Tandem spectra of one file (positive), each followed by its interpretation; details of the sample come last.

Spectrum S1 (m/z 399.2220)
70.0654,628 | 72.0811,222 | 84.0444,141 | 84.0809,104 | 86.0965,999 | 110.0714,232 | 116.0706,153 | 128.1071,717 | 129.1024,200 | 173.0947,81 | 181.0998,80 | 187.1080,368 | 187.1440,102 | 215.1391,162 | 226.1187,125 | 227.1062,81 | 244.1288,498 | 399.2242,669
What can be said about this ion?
Likely formula C18H30N4O6 ([M+H]+, ion C18H31N4O6+). Eluted at 1.4 min.
Peak assignments: 399.2242 = C18H31N4O6+ precursor; 244.1288 = C10H18N3O4+ (loss of C8H13NO2); 227.1062 = C15H15O2+ (loss of C3H16N4O4); 226.1187 = C10H16N3O3+ (loss of C8H15NO3); 215.1391 = C10H19N2O3+ (loss of C8H12N2O3); 187.1440 = C9H19N2O2+; 187.1080 = C8H15N2O3+; 129.1024 = C6H13N2O+; 128.1071 = C7H14NO+; 116.0706 = C5H10NO2+; 110.0714 = C5H8N3+; 86.0965 = C5H12N+; 84.0809 = C5H10N+; 84.0444 = C4H6NO+; 72.0811 = C4H10N+; 70.0654 = C4H8N+

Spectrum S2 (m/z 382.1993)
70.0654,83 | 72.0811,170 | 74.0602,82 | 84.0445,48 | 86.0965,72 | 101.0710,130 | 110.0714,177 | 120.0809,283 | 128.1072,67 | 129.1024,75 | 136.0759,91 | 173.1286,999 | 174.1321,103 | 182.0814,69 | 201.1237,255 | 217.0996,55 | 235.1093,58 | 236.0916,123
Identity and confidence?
[M+H]+ of C18H27N3O6; a weak lead is Thr-Val-Tyr, CC(C)C(NC(=O)C(N)C(C)O)C(=O)NC(Cc1ccc(O)cc1)C(=O)O or something close to it. Eluted at 1.2 min.
Possible structures for C18H27N3O6 [M+H]+ (probability): Thr-Val-Tyr, CC(C)C(NC(=O)C(N)C(C)O)C(=O)NC(Cc1ccc(O)cc1)C(=O)O, p=20%; Val-Thr-Tyr, CC(C)C(N)C(=O)NC(C(=O)NC(Cc1ccc(O)cc1)C(=O)O)C(C)O, p=5%; Ser-Ile-Tyr, CCC(C)C(NC(=O)C(N)CO)C(=O)NC(Cc1ccc(O)cc1)C(=O)O, p=5%; not listed, p=70%
Peak assignments: 236.0916 = C12H14NO4+ (loss of C6H14N2O2); 235.1093 = C12H15N2O3+ (loss of C6H13NO3); 201.1237 = C9H17N2O3+ (loss of C9H11NO3); 182.0814 = C9H12NO3+; 173.1286 = C8H17N2O2+; 136.0759 = C8H10NO+; 129.1024 = C6H13N2O+; 128.1072 = C7H14NO+; 120.0809 = C8H10N+; 110.0714 = C5H8N3+; 101.0710 = C4H9N2O+; 86.0965 = C5H12N+; 84.0445 = C4H6NO+; 74.0602 = C3H8NO+; 72.0811 = C4H10N+; 70.0654 = C4H8N+

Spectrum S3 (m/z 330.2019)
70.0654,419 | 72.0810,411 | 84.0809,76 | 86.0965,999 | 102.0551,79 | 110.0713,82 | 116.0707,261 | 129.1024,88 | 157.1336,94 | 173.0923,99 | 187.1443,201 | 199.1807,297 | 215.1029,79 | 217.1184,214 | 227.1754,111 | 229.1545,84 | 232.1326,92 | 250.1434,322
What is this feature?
Likely formula C15H27N3O5 ([M+H]+, ion C15H28N3O5+). A better scan would help confirm this. Eluted at 1.4 min.
Peak assignments: 250.1434 = C14H20NO3+ (loss of CH8N2O2); 232.1326 = C14H18NO2+ (loss of CH10N2O3); 229.1545 = C11H21N2O3+ (loss of C4H7NO2); 227.1754 = C12H23N2O2+ (loss of C3H5NO3); 217.1184 = C9H17N2O4+ (loss of C6H11NO); 215.1029 = C9H15N2O4+ (loss of C6H13NO); 199.1807 = C11H23N2O+ (loss of C4H5NO4); 187.1443 = C9H19N2O2+ (loss of C6H9NO3); 173.0923 = C7H13N2O3+ (loss of C8H15NO2); 157.1336 = C8H17N2O+ (loss of C7H11NO4); 129.1024 = C6H13N2O+; 116.0707 = C5H10NO2+; 110.0713 = C5H8N3+; 102.0551 = C4H8NO2+; 86.0965 = C5H12N+; 84.0809 = C5H10N+; 72.0810 = C4H10N+; 70.0654 = C4H8N+

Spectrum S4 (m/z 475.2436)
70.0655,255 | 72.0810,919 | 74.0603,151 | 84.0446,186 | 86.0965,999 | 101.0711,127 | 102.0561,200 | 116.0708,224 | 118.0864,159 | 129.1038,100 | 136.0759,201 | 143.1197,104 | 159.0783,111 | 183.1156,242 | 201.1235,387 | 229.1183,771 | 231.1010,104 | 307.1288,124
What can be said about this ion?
Fragments with one fitting formula: 118.0864 C5H12NO2+, 116.0708 C5H10NO2+, 102.0561 C4H8NO2+, 101.0711 C4H9N2O+, 86.0965 C5H12N+, 84.0446 C4H6NO+, 74.0603 C3H8NO+, 72.0810 C4H10N+, 70.0655 C4H8N+. Often a marker: 86.0965 (leucine or isoleucine immonium), 84.0446 (glutamate or glutamine fragment), 70.0655 (proline immonium); isomers are possible. Candidate ion formulas, none certain: C25H35N2O7+ (score 0.16, explains 87%). Eluted at 1.3 min.

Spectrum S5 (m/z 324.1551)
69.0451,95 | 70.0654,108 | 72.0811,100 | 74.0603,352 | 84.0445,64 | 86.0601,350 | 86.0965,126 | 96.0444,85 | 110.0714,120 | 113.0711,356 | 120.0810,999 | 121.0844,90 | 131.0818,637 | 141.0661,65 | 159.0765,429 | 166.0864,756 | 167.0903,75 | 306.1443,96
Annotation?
[M+H]+ of C15H21N3O5; a weak lead is Gly-Thr-Phe, CC(O)C(NC(=O)CN)C(=O)NC(Cc1ccccc1)C(=O)O or something close to it. Likely class: Carboxylic acids and derivatives. Eluted at 1.3 min.
Possible structures for C15H21N3O5 [M+H]+ (probability): Gly-Thr-Phe, CC(O)C(NC(=O)CN)C(=O)NC(Cc1ccccc1)C(=O)O, p=63%; Thr-Gly-Phe, CC(O)C(N)C(=O)NCC(=O)NC(Cc1ccccc1)C(=O)O, p=5%; not listed, p=32%
Peak assignments: 306.1443 = C15H20N3O4+ (loss of H2O); 166.0864 = C9H12NO2+ (loss of C6H10N2O3); 159.0765 = C6H11N2O3+ (loss of C9H11NO2); 141.0661 = C6H9N2O2+ (loss of C9H13NO3); 131.0818 = C5H11N2O2+ (loss of C10H11NO3); 120.0810 = C8H10N+; 113.0711 = C5H9N2O+; 110.0714 = C5H8N3+; 96.0444 = C5H6NO+; 86.0965 = C5H12N+; 86.0601 = C4H8NO+; 84.0445 = C4H6NO+; 74.0603 = C3H8NO+; 72.0811 = C4H10N+; 70.0654 = C4H8N+; 69.0451 = C3H5N2+

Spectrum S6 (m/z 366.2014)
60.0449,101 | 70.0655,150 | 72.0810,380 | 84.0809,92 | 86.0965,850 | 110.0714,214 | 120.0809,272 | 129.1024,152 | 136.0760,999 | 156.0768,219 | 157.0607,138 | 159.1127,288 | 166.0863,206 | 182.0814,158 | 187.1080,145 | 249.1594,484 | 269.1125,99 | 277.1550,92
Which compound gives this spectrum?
[M+H]+ of C18H27N3O5; a weak lead is Leu-Tyr-Ala, CC(C)CC(N)C(=O)NC(Cc1ccc(O)cc1)C(=O)NC(C)C(=O)O or something close to it. Likely class: Polypeptides. Eluted at 1.4 min.
Peak assignments: 277.1550 = C15H21N2O3+ (loss of C3H7NO2); 269.1125 = C12H17N2O5+ (loss of C6H11N); 249.1594 = C14H21N2O2+ (loss of C4H7NO3); 187.1080 = C8H15N2O3+ (loss of C10H13NO2); 182.0814 = C9H12NO3+ (loss of C9H16N2O2); 166.0863 = C9H12NO2+; 159.1127 = C7H15N2O2+; 157.0607 = C6H9N2O3+; 156.0768 = C6H10N3O2+; 136.0760 = C8H10NO+; 129.1024 = C6H13N2O+; 120.0809 = C8H10N+; 110.0714 = C5H8N3+; 86.0965 = C5H12N+; 84.0809 = C5H10N+; 72.0810 = C4H10N+; 70.0655 = C4H8N+; 60.0449 = C2H6NO+

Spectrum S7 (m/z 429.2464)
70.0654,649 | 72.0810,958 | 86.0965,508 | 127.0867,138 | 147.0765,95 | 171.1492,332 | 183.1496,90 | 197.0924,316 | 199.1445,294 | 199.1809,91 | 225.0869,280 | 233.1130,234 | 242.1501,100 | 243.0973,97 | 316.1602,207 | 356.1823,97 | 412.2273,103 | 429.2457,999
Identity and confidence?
Best ion formula, uncertain: C18H33N6O6+. A better scan would help confirm this. Eluted at 1.2 min.
Peak assignments: 429.2457 = C18H33N6O6+ precursor; 356.1823 = C16H26N3O6+ (loss of C2H7N3); 316.1602 = C12H22N5O5+ (loss of C6H11NO); 243.0973 = C10H15N2O5+ (loss of C8H18N4O); 242.1501 = C11H20N3O3+ (loss of C7H13N3O3); 199.1809 = C11H23N2O+; 199.1445 = C10H19N2O2+; 197.0924 = C9H13N2O3+; 183.1496 = C10H19N2O+; 171.1492 = C9H19N2O+; 147.0765 = C5H11N2O3+; 127.0867 = C6H11N2O+; 86.0965 = C5H12N+; 72.0810 = C4H10N+; 70.0654 = C4H8N+

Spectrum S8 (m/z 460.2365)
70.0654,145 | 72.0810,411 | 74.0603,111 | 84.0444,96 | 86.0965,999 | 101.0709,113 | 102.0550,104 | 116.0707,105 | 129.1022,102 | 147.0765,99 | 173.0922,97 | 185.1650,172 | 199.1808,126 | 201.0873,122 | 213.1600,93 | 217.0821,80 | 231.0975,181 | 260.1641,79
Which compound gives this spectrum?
Likely formula C19H33N5O8 ([M+H]+, ion C19H34N5O8+). Eluted at 1.4 min.
Peak assignments: 260.1641 = C16H22NO2+; 231.0975 = C9H15N2O5+; 217.0821 = C8H13N2O5+; 213.1600 = C11H21N2O2+; 201.0873 = C8H13N2O4+; 199.1808 = C11H23N2O+; 185.1650 = C10H21N2O+; 173.0922 = C7H13N2O3+; 147.0765 = C5H11N2O3+; 129.1022 = C6H13N2O+; 116.0707 = C5H10NO2+; 102.0550 = C4H8NO2+; 101.0709 = C4H9N2O+; 86.0965 = C5H12N+; 84.0444 = C4H6NO+; 74.0603 = C3H8NO+; 72.0810 = C4H10N+; 70.0654 = C4H8N+

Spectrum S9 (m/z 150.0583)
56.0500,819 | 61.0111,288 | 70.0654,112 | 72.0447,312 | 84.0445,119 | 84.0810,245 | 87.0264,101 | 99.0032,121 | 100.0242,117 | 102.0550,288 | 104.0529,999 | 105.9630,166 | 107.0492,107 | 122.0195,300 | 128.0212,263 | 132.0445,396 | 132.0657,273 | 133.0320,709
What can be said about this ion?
[M+H]+ of C5H11NO2S; best candidate, uncertain: Methionine, CSCCC(N)C(=O)O. Eluted at 1.3 min.
Possible structures for C5H11NO2S [M+H]+ (probability): Methionine, CSCCC(N)C(=O)O, p=58%; not listed, p=42%
Peak assignments: 133.0320 = C5H9O2S+ (loss of NH3); 104.0529 = C4H10NS+ (loss of CH2O2); 102.0550 = C4H8NO2+ (loss of CH4S); 87.0264 = C4H7S+ (loss of CH5NO2); 84.0810 = C5H10N+ (loss of H2O2S); 84.0445 = C4H6NO+ (loss of CH6OS); 72.0447 = C3H6NO+ (loss of C2H6OS); 70.0654 = C4H8N+ (loss of CH4O2S); 61.0111 = C2H5S+ (loss of C3H7NO2); 56.0500 = C3H6N+ (loss of C2H6O2S)

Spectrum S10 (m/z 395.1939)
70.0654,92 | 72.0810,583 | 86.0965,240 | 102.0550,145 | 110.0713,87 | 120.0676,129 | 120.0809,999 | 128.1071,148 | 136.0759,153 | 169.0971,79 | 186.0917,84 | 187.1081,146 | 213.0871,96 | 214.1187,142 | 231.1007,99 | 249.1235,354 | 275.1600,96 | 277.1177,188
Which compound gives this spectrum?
Best ion formula, uncertain: C18H27N4O6+. A better scan would help confirm this. Eluted at 1.4 min.
Peak assignments: 277.1177 = C14H17N2O4+ (loss of C4H10N2O2); 275.1600 = C12H23N2O5+ (loss of C6H4N2O); 249.1235 = C13H17N2O3+ (loss of C5H10N2O3); 231.1007 = C14H15O3+ (loss of C4H12N4O3); 214.1187 = C9H16N3O3+ (loss of C9H11NO3); 213.0871 = C9H13N2O4+ (loss of C9H14N2O2); 187.1081 = C8H15N2O3+; 186.0917 = C12H12NO+; 169.0971 = C8H13N2O2+; 136.0759 = C8H10NO+; 128.1071 = C7H14NO+; 120.0809 = C8H10N+; 120.0676 = C7H8N2+•; 110.0713 = C5H8N3+; 102.0550 = C4H8NO2+; 86.0965 = C5H12N+; 72.0810 = C4H10N+; 70.0654 = C4H8N+

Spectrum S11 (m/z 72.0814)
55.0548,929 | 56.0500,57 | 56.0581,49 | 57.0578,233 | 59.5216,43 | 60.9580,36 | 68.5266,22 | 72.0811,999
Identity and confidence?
Best ion formula, uncertain: C4H10N+. Eluted at 1.3 min.
Peak assignments: 72.0811 = C4H10N+ precursor; 56.0500 = C3H6N+ (loss of CH4); 55.0548 = C4H7+ (loss of NH3)

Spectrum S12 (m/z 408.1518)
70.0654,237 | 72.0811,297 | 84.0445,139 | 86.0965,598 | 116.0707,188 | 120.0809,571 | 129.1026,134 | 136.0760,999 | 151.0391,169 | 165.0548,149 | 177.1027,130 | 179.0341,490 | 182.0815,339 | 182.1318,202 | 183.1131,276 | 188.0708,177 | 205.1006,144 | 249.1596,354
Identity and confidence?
Likely formula C16H25NO11 ([M+H]+, ion C16H26NO11+). Eluted at 1.3 min.
Possible structures for C16H25NO11 [M+H]+ (probability): COC1(C(=O)O)CC(O)C(NC(C)=O)C(C(OC(C)=O)C(O)COC(C)=O)O1 (in silico), p=6%; COC1(C(=O)O)CC(OC(C)=O)C(NC(C)=O)C(C(O)C(O)COC(C)=O)O1, p=3%; COC(COC(C)=O)C(OC(C)=O)C1OC(O)(C(=O)O)CC(O)C1NC(C)=O (in silico), p=3%; not listed, p=88%
Peak assignments: 188.0708 = C11H10NO2+; 182.0815 = C9H12NO3+; 179.0341 = C9H7O4+; 165.0548 = C9H9O3+; 151.0391 = C8H7O3+; 136.0760 = C8H10NO+; 120.0809 = C8H10N+; 116.0707 = C5H10NO2+; 86.0965 = C5H12N+; 84.0445 = C4H6NO+; 72.0811 = C4H10N+; 70.0654 = C4H8N+

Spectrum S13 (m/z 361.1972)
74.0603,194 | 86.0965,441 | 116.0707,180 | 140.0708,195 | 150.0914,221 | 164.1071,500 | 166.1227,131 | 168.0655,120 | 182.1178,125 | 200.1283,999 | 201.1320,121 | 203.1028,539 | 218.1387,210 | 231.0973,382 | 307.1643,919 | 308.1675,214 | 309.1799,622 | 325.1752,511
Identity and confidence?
Likely formula C16H28N2O7 ([M+H]+, ion C16H29N2O7+). Eluted at 1.3 min.
Peak assignments: 325.1752 = C16H25N2O5+ (loss of 2 H2O); 307.1643 = C16H23N2O4+ (loss of 3 H2O); 231.0973 = C9H15N2O5+ (loss of C7H14O2); 218.1387 = C10H20NO4+ (loss of C6H9NO3); 203.1028 = C8H15N2O4+ (loss of C8H14O3); 200.1283 = C10H18NO3+ (loss of C6H11NO4); 182.1178 = C10H16NO2+ (loss of C6H13NO5); 168.0655 = C8H10NO3+ (loss of C8H19NO4); 166.1227 = C10H16NO+ (loss of C6H13NO6); 164.1071 = C10H14NO+ (loss of C6H15NO6); 150.0914 = C9H12NO+; 140.0708 = C7H10NO2+; 116.0707 = C5H10NO2+; 86.0965 = C5H12N+; 74.0603 = C3H8NO+

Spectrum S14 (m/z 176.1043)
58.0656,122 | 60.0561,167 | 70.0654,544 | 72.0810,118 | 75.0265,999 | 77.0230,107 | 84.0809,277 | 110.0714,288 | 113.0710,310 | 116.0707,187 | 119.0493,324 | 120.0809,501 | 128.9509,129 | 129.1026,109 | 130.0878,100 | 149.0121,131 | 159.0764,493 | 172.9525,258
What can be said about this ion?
The ion is C6H14N3O3+. Likely class: Carboxylic acids and derivatives. Eluted at 1.3 min.
Peak assignments: 159.0764 = C6H11N2O3+ (loss of NH3); 116.0707 = C5H10NO2+ (loss of CH4N2O); 113.0710 = C5H9N2O+ (loss of CH5NO2); 110.0714 = C5H8N3+ (loss of CH6O3); 84.0809 = C5H10N+ (loss of CH4N2O3); 77.0230 = C2H5O3+ (loss of C4H9N3); 72.0810 = C4H10N+ (loss of C2H4N2O3); 70.0654 = C4H8N+ (loss of C2H6N2O3); 58.0656 = C3H8N+ (loss of C3H6N2O3)

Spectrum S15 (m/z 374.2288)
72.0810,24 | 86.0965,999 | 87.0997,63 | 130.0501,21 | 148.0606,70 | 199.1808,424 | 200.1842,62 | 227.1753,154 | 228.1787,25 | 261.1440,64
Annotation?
[M+H]+ of C17H31N3O6; a weak lead is Ile-Ile-Glu, CCC(C)C(N)C(=O)NC(C(=O)NC(CCC(=O)O)C(=O)O)C(C)CC or something close to it. Eluted at 1.3 min.
Possible structures for C17H31N3O6 [M+H]+ (probability): Ile-Ile-Glu, CCC(C)C(N)C(=O)NC(C(=O)NC(CCC(=O)O)C(=O)O)C(C)CC, p=16%; Leu-Leu-Glu, CC(C)CC(N)C(=O)NC(CC(C)C)C(=O)NC(CCC(=O)O)C(=O)O, p=10%; Ile-Leu-Glu, CCC(C)C(N)C(=O)NC(CC(C)C)C(=O)NC(CCC(=O)O)C(=O)O, p=7%; Leu-Ile-Glu, CCC(C)C(NC(=O)C(N)CC(C)C)C(=O)NC(CCC(=O)O)C(=O)O, p=5%; not listed, p=62%
Peak assignments: 261.1440 = C11H21N2O5+ (loss of C6H11NO); 227.1753 = C12H23N2O2+ (loss of C5H9NO4); 199.1808 = C11H23N2O+ (loss of C6H9NO5); 148.0606 = C5H10NO4+; 86.0965 = C5H12N+

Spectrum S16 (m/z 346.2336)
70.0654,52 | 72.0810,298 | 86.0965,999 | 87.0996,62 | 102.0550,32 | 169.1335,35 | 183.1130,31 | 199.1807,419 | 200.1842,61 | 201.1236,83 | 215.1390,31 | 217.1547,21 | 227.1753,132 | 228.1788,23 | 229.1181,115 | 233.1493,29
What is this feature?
[M+H]+ of C16H31N3O5; a weak lead is Leu-Leu-Thr, CC(C)CC(N)C(=O)NC(CC(C)C)C(=O)NC(C(=O)O)C(C)O or something close to it. Eluted at 1.4 min.
Peak assignments: 229.1181 = C10H17N2O4+ (loss of C6H15NO); 227.1753 = C12H23N2O2+ (loss of C4H9NO3); 201.1236 = C9H17N2O3+ (loss of C7H15NO2); 199.1807 = C11H23N2O+ (loss of C5H9NO4); 86.0965 = C5H12N+; 72.0810 = C4H10N+; 70.0654 = C4H8N+

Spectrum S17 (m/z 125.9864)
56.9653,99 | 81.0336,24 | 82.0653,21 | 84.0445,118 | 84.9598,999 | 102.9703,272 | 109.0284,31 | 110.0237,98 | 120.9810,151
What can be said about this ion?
Likely calcium adduct ion: CaC3H4NO2+. Eluted at 1.4 min.

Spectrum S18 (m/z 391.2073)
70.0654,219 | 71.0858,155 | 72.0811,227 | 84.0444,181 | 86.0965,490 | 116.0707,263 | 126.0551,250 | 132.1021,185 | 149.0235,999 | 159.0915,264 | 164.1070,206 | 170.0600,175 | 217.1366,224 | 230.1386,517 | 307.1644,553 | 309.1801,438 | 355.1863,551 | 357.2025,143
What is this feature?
Likely formula C17H30N2O8 ([M+H]+, ion C17H31N2O8+). A better scan would help confirm this. Eluted at 1.4 min.
Peak assignments: 355.1863 = C17H27N2O6+ (loss of 2 H2O); 309.1801 = C16H25N2O4+ (loss of CH6O4); 307.1644 = C16H23N2O4+ (loss of CH8O4); 230.1386 = C11H20NO4+ (loss of C6H11NO4); 170.0600 = C11H8NO+; 164.1070 = C10H14NO+; 159.0915 = C10H11N2+; 149.0235 = C8H5O3+; 132.1021 = C6H14NO2+; 126.0551 = C6H8NO2+; 116.0707 = C5H10NO2+; 86.0965 = C5H12N+; 84.0444 = C4H6NO+; 72.0811 = C4H10N+; 71.0858 = C5H11+; 70.0654 = C4H8N+

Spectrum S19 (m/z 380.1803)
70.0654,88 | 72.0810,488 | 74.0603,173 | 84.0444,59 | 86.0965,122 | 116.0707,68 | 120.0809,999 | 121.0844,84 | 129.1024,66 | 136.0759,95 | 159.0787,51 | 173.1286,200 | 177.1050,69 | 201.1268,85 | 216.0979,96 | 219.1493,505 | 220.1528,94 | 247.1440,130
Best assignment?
Likely Val-Phe-Asp, CC(C)C(N)C(=O)NC(Cc1ccccc1)C(=O)NC(CC(=O)O)C(=O)O or a close isomer (C18H25N3O6, [M+H]+). Eluted at 1.4 min.
Possible structures for C18H25N3O6 [M+H]+ (probability): Val-Phe-Asp, CC(C)C(N)C(=O)NC(Cc1ccccc1)C(=O)NC(CC(=O)O)C(=O)O, p=71%; not listed, p=29%
Peak assignments: 247.1440 = C14H19N2O2+ (loss of C4H7NO4); 219.1493 = C13H19N2O+ (loss of C5H7NO5); 216.0979 = C8H14N3O4+ (loss of C10H12O2); 201.1268 = C14H17O+ (loss of C4H9N3O5); 173.1286 = C8H17N2O2+; 136.0759 = C8H10NO+; 129.1024 = C6H13N2O+; 120.0809 = C8H10N+; 116.0707 = C5H10NO2+; 86.0965 = C5H12N+; 84.0444 = C4H6NO+; 74.0603 = C3H8NO+; 72.0810 = C4H10N+; 70.0654 = C4H8N+

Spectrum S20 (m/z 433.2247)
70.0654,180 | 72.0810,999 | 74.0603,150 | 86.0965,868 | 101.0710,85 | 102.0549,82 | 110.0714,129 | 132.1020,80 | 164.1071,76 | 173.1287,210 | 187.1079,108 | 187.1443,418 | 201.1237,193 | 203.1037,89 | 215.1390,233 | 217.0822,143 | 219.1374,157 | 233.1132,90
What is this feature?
Fragments with one fitting formula: 102.0549 C4H8NO2+, 101.0710 C4H9N2O+, 86.0965 C5H12N+, 74.0603 C3H8NO+, 72.0810 C4H10N+, 70.0654 C4H8N+. Often a marker: 86.0965 (leucine or isoleucine immonium), 70.0654 (proline immonium); isomers are possible. Eluted at 1.4 min.

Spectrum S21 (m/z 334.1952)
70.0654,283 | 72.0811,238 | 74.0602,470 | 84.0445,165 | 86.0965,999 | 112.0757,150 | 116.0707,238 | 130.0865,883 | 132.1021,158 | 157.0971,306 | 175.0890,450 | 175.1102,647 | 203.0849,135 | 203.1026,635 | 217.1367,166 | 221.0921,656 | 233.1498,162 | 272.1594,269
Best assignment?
[M+H]+ of C14H27N3O6; a weak lead is Thr-Thr-Leu, CC(C)CC(NC(=O)C(NC(=O)C(N)C(C)O)C(C)O)C(=O)O or something close to it. Eluted at 1.4 min.
Possible structures for C14H27N3O6 [M+H]+ (probability): Thr-Thr-Leu, CC(C)CC(NC(=O)C(NC(=O)C(N)C(C)O)C(C)O)C(=O)O, p=19%; Thr-Thr-Ile, CCC(C)C(NC(=O)C(NC(=O)C(N)C(C)O)C(C)O)C(=O)O, p=7%; not listed, p=74%
Peak assignments: 272.1594 = C12H22N3O4+ (loss of C2H6O2); 233.1498 = C10H21N2O4+ (loss of C4H7NO2); 221.0921 = C11H13N2O3+ (loss of C3H15NO3); 203.1026 = C8H15N2O4+ (loss of C6H13NO2); 175.1102 = C10H13N3+•; 157.0971 = C7H13N2O2+ (loss of C7H15NO4); 132.1021 = C6H14NO2+; 130.0865 = C6H12NO2+; 116.0707 = C5H10NO2+; 112.0757 = C6H10NO+; 86.0965 = C5H12N+; 84.0445 = C4H6NO+; 74.0602 = C3H8NO+; 72.0811 = C4H10N+; 70.0654 = C4H8N+

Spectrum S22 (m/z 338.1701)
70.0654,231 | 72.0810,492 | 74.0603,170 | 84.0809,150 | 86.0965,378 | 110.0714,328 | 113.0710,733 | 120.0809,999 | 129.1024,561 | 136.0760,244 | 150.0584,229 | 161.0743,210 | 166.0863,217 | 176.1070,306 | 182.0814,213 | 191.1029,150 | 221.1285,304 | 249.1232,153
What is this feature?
Best ion formula, uncertain: C16H24N3O5+. Eluted at 1.5 min.
Possible structures for C16H23N3O5 [M+H]+ (probability): Gly-Val-Tyr, CC(C)C(NC(=O)CN)C(=O)NC(Cc1ccc(O)cc1)C(=O)O, p=16%; Thr-Phe-Ala, CC(NC(=O)C(Cc1ccccc1)NC(=O)C(N)C(C)O)C(=O)O, p=5%; Thr-Ala-Phe, CC(NC(=O)C(N)C(C)O)C(=O)NC(Cc1ccccc1)C(=O)O, p=4%; Phe-Thr-Ala, CC(NC(=O)C(NC(=O)C(N)Cc1ccccc1)C(C)O)C(=O)O, p=4%; not listed, p=71%
Peak assignments: 249.1232 = C13H17N2O3+ (loss of C3H7NO2); 221.1285 = C12H17N2O2+ (loss of C4H7NO3); 191.1029 = C7H15N2O4+ (loss of C9H9NO); 182.0814 = C9H12NO3+ (loss of C7H12N2O2); 176.1070 = C11H14NO+ (loss of C5H10N2O4); 166.0863 = C9H12NO2+ (loss of C7H12N2O3); 136.0760 = C8H10NO+; 129.1024 = C6H13N2O+; 120.0809 = C8H10N+; 113.0710 = C5H9N2O+; 110.0714 = C5H8N3+; 86.0965 = C5H12N+; 84.0809 = C5H10N+; 74.0603 = C3H8NO+; 72.0810 = C4H10N+; 70.0654 = C4H8N+

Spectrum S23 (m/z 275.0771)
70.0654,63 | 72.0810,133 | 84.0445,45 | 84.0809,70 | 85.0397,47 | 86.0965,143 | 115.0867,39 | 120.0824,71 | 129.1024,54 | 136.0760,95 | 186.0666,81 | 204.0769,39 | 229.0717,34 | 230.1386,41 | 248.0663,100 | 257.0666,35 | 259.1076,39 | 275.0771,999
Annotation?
Losses from the precursor: H2O to 257.0666, HCN to 248.0663, CH2O2 to 229.0717. Fragments with one fitting formula: 85.0397 C3H5N2O+, 84.0809 C5H10N+, 84.0445 C4H6NO+, 72.0810 C4H10N+, 70.0654 C4H8N+. Often a marker: 84.0809 (lysine or pipecolate immonium), 84.0445 (glutamate or glutamine fragment), 70.0654 (proline immonium); isomers are possible. Eluted at 1.4 min.

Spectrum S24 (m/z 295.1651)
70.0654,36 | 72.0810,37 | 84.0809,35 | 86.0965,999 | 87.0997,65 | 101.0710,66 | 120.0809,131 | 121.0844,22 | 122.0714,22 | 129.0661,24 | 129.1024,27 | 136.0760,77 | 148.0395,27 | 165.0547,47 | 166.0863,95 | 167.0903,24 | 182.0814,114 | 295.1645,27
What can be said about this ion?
Likely H-Leu-Tyr-OH, CC(C)CC(N)C(=O)NC(Cc1ccc(O)cc1)C(=O)O or a close isomer (C15H22N2O4, [M+H]+). Eluted at 1.4 min.
Possible structures for C15H22N2O4 [M+H]+ (probability): Ile-Tyr, CCC(C)C(N)C(=O)NC(Cc1ccc(O)cc1)C(=O)O, p=27%; H-Leu-Tyr-OH, CC(C)CC(N)C(=O)NC(Cc1ccc(O)cc1)C(=O)O, p=11%; not listed, p=62%
Peak assignments: 295.1645 = C15H23N2O4+ precursor; 182.0814 = C9H12NO3+ (loss of C6H11NO); 166.0863 = C9H12NO2+ (loss of C6H11NO2); 165.0547 = C9H9O3+ (loss of C6H14N2O); 136.0760 = C8H10NO+ (loss of C7H13NO3); 120.0809 = C8H10N+ (loss of C7H13NO4); 101.0710 = C4H9N2O+ (loss of C11H14O3); 86.0965 = C5H12N+

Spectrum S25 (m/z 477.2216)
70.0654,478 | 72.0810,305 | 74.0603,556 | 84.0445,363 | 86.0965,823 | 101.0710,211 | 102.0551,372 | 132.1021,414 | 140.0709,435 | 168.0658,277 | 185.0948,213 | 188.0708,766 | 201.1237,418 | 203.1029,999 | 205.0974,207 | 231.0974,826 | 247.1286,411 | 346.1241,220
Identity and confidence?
Best ion formula, uncertain: C19H33N4O10+. A better scan would help confirm this. Eluted at 1.4 min.
Peak assignments: 346.1241 = C13H20N3O8+ (loss of C6H13NO2); 247.1286 = C10H19N2O5+; 231.0974 = C9H15N2O5+; 205.0974 = C11H13N2O2+; 203.1029 = C8H15N2O4+; 201.1237 = C9H17N2O3+; 188.0708 = C11H10NO2+; 185.0948 = C11H11N3+•; 168.0658 = C8H10NO3+; 140.0709 = C7H10NO2+; 132.1021 = C6H14NO2+; 102.0551 = C4H8NO2+; 101.0710 = C4H9N2O+; 86.0965 = C5H12N+; 84.0445 = C4H6NO+; 74.0603 = C3H8NO+; 72.0810 = C4H10N+; 70.0654 = C4H8N+

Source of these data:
Species: Mus musculus
Mass spectrometer: Q-Exactive
Preparation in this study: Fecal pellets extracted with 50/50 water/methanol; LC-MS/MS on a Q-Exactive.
This injection: latitude and longitude as deposited: 32.84 N, 117.26 W; setting: In chamber; medium: high-fat diet; cage: 6; genotype: LDLR knockout; time: collection 3; extract: 50/50 water/methanol; material: feces; dose: 6 weeks; treatment: intermittent hypoxia (IHH)
Project: Mouse Fecal Metabolites
